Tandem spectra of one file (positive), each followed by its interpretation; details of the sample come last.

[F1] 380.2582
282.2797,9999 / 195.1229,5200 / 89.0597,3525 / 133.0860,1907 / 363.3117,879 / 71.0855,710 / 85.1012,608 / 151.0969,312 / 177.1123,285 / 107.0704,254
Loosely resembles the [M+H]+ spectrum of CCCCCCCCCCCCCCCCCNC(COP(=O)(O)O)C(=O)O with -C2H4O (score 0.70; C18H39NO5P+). Ranked ion formulas (unconfirmed): C18H39NO5P+ (83% of fragment height). Losses from the precursor: H3PO4 to 282.2797. Small ions: 89.0597 C4H9O2+, 85.1012 C6H13+, 71.0855 C5H11+. Possible markers: 89.0597 (polyethylene glycol unit). The spectrum may be mixed. It comes off at 8.2 min. Collision energy 35.

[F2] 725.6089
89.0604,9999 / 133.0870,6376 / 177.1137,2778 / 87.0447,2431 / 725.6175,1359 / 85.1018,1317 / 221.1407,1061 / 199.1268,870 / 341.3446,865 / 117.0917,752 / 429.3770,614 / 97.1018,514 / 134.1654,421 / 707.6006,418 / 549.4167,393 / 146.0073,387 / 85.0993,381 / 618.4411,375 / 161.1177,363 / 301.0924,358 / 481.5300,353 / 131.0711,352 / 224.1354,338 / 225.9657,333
Small ions: 97.1018 C7H13+, 85.1018 C6H13+. The spectrum may be mixed. It comes off at 8.1 min. Collision energy 35.

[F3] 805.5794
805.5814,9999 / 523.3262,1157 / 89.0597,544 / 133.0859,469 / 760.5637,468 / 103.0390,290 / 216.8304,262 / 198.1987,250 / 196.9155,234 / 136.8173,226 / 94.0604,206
Small ions: 103.0390 C4H7O3+, 89.0597 C4H9O2+. Possible markers: 89.0597 (polyethylene glycol unit). It comes off at 8.1 min. Collision energy 35.

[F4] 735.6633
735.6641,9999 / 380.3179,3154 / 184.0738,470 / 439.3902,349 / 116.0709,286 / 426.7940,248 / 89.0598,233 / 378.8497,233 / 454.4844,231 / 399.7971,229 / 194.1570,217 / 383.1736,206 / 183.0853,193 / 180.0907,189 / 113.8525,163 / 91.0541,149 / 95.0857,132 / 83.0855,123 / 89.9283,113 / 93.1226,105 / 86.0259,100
Ranked ion formulas (unconfirmed): C45H87N2O5+ (55% of fragment height). If C45H87N2O5+: assigned ions: 439.3902 C26H51N2O3+, 116.0709 C5H10NO2+, 95.0857 C7H11+, 91.0541 C7H7+. It comes off at 8.2 min. Collision energy 35.

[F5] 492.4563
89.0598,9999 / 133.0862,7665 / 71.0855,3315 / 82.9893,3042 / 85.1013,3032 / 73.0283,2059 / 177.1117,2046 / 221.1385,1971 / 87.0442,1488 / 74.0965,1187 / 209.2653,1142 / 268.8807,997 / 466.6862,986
Small ions: 89.0598 C4H9O2+, 87.0442 C4H7O2+, 85.1013 C6H13+, 74.0965 C4H12N+, 73.0283 C3H5O2+, 71.0855 C5H11+. Possible markers: 89.0598 (polyethylene glycol unit). The spectrum may be mixed. It comes off at 8.2 min. Collision energy 35.

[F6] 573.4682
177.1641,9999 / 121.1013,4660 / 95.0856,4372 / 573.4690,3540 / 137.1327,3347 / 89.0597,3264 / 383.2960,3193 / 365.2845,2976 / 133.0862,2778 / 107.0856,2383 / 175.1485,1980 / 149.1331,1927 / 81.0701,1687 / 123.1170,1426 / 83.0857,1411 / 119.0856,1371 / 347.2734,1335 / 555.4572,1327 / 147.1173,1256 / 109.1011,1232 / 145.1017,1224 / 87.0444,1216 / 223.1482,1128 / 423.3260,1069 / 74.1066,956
Best ion formula, uncertain: C35H66KO3+. Another ion of the same compound would help confirm this. (p = 0.76). It comes off at 8.1 min. Collision energy 35.
Peaks: 573.4690 precursor; 177.1641 C13H21+; 175.1485 C13H19+; 149.1331 C11H17+; 147.1173 C11H15+; 145.1017 C11H13+; 137.1327 C10H17+; 123.1170 C9H15+; 121.1013 C9H13+; 119.0856 C9H11+; 109.1011 C8H13+; 107.0856 C8H11+; 95.0856 C7H11+; 87.0444 C4H7O2+; 83.0857 C6H11+; 81.0701 C6H9+

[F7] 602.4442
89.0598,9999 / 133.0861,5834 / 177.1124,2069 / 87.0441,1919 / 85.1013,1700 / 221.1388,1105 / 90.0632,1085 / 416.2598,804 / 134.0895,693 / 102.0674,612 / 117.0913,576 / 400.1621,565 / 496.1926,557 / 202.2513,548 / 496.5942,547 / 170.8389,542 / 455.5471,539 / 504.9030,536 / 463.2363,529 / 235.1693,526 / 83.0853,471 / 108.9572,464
Small ions: 117.0913 C6H13O2+, 89.0598 C4H9O2+, 87.0441 C4H7O2+, 85.1013 C6H13+. Possible markers: 89.0598 (polyethylene glycol unit). The spectrum may be mixed. It comes off at 8.2 min. Collision energy 35.

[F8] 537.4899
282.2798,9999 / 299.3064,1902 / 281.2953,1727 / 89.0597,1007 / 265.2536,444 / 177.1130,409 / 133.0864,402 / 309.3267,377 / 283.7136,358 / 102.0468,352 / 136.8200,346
The ion is C34H65O4+. This scan alone may not settle the call. Much of the strong signal is not assigned to this ion. The spectrum may be mixed. It comes off at 8.1 min. Collision energy 35.

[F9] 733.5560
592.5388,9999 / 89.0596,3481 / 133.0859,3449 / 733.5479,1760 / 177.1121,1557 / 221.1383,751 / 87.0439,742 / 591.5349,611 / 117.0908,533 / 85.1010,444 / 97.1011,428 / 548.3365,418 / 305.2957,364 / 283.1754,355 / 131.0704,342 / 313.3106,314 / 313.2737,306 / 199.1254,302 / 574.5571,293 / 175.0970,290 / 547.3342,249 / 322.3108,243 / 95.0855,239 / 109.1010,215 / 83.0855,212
Best ion formula, uncertain: C40H79NO8P+. What was isolated is the M+1 isotope of that ion. The spectrum may be mixed. It comes off at 8.3 min. Collision energy 35.

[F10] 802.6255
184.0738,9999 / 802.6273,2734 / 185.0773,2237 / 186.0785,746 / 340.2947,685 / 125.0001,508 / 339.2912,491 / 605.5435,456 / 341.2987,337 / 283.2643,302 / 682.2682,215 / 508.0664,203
Best ion formula, uncertain: C45H87NO8P+. It comes off at 8.1 min. Collision energy 35.

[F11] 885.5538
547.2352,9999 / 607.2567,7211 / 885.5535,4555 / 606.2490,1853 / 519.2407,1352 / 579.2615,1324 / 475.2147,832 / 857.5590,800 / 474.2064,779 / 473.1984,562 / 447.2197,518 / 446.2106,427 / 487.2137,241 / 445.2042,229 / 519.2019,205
Tentatively Pheophytin-b, C=Cc1c(C)c2cc3nc(c4c5[nH]c(cc6nc(cc1[nH]2)C(C=O)=C6CC)c(C)c5C(=O)C4C(=O)OC)C(CCC(=O)OCC=C(C)CCCC(C)CCCC(C)CCCC(C)C)C3C or a related isomer (C55H72N4O6, [M+H]+). Likely class: Tetrapyrroles and derivatives. (p = 0.65). It comes off at 8.1 min. Collision energy 35.
Peaks: 885.5535 precursor; 857.5590 C54H73N4O5+ (loss of CO); 607.2567 C35H35N4O6+; 606.2490 C35H34N4O6+•; 579.2615 C34H35N4O5+; 547.2352 C33H31N4O4+; 519.2407 C32H31N4O3+; 474.2064 C32H28NO3+; 473.1984 C30H25N4O2+
Possible structures for C55H72N4O6 [M+H]+ (probability): 0.65 Pheophytin-b, C=Cc1c(C)c2cc3nc(c4c5[nH]c(cc6nc(cc1[nH]2)C(C=O)=C6CC)c(C)c5C(=O)C4C(=O)OC)C(CCC(=O)OCC=C(C)CCCC(C)CCCC(C)CCCC(C)C)C3C; 0.35 not listed

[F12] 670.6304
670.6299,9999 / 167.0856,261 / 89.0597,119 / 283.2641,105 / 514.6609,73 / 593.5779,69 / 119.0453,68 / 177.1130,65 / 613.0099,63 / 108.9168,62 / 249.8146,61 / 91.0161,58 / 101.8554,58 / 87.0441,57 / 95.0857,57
Small ions: 95.0857 C7H11+, 89.0597 C4H9O2+, 87.0441 C4H7O2+. Possible markers: 89.0597 (polyethylene glycol unit). It comes off at 8.1 min. Collision energy 35.

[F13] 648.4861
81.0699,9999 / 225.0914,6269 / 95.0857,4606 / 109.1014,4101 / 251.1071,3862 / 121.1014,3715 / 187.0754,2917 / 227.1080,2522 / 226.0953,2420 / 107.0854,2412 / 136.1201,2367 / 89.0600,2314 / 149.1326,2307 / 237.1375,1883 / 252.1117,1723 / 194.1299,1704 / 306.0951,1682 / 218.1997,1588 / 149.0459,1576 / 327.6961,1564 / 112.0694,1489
Small ions: 149.1326 C11H17+, 149.0459 C6H5N4O+, 121.1014 C9H13+, 109.1014 C8H13+, 107.0854 C8H11+, 95.0857 C7H11+, 89.0600 C4H9O2+, 81.0699 C6H9+. Possible markers: 89.0600 (polyethylene glycol unit). It comes off at 8.2 min. Collision energy 35.

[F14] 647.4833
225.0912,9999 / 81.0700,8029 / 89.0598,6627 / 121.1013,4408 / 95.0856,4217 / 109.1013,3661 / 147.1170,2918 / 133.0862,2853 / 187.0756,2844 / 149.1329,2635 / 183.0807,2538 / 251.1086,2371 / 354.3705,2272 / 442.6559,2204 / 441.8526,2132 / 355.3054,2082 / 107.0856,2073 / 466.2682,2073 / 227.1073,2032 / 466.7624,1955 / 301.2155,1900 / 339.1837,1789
Small ions: 149.1329 C11H17+, 147.1170 C11H15+, 121.1013 C9H13+, 109.1013 C8H13+, 107.0856 C8H11+, 95.0856 C7H11+, 89.0598 C4H9O2+, 81.0700 C6H9+. Possible markers: 89.0598 (polyethylene glycol unit). It comes off at 8.2 min. Collision energy 35.

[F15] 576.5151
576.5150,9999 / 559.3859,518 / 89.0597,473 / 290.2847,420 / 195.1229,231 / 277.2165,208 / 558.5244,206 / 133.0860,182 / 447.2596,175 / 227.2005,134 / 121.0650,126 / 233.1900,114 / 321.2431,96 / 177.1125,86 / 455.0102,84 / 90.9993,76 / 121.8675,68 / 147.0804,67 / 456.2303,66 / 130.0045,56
Small ions: 121.0650 C8H9O+, 89.0597 C4H9O2+. Possible markers: 89.0597 (polyethylene glycol unit). The spectrum may be mixed. It comes off at 8.1 min. Collision energy 35.

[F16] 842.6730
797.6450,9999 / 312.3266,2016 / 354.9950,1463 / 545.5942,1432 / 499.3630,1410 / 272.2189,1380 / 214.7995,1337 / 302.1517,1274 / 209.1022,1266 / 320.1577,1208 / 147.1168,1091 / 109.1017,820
Small ions: 147.1168 C11H15+, 109.1017 C8H13+. It comes off at 8.2 min. Collision energy 35.

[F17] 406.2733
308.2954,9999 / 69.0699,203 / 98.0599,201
C20H41NO5P+; most likely C20H40NO5P as [M+H]+. No structure assigned. This scan alone may not settle the call. (p = 0.75). It comes off at 8.2 min. Collision energy 35.
Peaks: 308.2954 C20H38NO+ (loss of H3PO4)

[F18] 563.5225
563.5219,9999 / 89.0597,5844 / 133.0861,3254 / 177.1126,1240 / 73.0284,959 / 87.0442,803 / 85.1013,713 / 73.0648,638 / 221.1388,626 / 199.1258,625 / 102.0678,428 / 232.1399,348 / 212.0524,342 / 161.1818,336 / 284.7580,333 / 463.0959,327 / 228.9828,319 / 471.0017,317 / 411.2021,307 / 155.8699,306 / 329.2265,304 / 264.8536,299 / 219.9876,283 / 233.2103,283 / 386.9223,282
Small ions: 89.0597 C4H9O2+, 87.0442 C4H7O2+, 85.1013 C6H13+, 73.0648 C4H9O+, 73.0284 C3H5O2+. Possible markers: 89.0597 (polyethylene glycol unit). The spectrum may be mixed. It comes off at 8.2 min. Collision energy 35.

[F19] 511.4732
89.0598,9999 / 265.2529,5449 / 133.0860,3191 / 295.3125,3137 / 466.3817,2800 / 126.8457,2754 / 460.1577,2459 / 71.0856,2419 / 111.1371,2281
Best ion formula, uncertain: C32H63O4+. (p = 0.72) The spectrum may be mixed. It comes off at 8.1 min. Collision energy 35.
Peaks: 265.2529 C18H33O+; 71.0856 C5H11+

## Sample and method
Organism: Homo sapiens
Instrument: Obitrap ID-X Tribrid
Study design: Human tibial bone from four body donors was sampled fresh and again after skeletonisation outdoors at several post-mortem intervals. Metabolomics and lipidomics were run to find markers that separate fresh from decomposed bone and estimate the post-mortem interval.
Run details: material: tibial bone; clinical group: deceased body donor; decomposition stage: Skeletonised; time: 219 days post-mortem; method: reversed-phase C18, positive ESI, lipidomics
Study: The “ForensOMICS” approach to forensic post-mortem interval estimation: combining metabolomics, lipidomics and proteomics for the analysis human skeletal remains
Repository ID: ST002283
